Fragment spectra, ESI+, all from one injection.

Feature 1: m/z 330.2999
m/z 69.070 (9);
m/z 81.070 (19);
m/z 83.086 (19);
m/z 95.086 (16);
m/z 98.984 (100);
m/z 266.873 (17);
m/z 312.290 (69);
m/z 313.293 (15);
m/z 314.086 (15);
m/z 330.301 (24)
Composition C19H40NO3+; not identified further. A better scan would help confirm this. Much of the strong signal is not assigned to this ion. RT = 276 s

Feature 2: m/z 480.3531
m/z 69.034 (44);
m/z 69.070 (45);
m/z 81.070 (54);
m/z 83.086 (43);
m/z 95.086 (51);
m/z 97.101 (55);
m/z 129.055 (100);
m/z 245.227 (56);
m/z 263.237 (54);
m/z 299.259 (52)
Ion formula probably C24H50NO8+. Another ion of the same compound would help confirm this. RT = 276 s.
Peaks: 299.259 = C18H35O3+ loss of C6H15NO5; 263.237 = C18H31O+; 245.227 = C18H29+; 129.055 = C6H9O3+; 97.101 = C7H13+; 95.086 = C7H11+; 83.086 = C6H11+; 81.070 = C6H9+; 69.070 = C5H9+; 69.034 = C4H5O+

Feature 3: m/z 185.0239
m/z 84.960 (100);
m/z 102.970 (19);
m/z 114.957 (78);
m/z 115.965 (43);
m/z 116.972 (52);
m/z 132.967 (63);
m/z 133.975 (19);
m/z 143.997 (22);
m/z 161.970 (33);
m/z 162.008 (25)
Reads as inorganic or metal-containing ion. RT = 276 s

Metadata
Sample origin: Mus musculus
Instrument: Q Exactive
Time: 10 weeks
Material: blood plasma
Study: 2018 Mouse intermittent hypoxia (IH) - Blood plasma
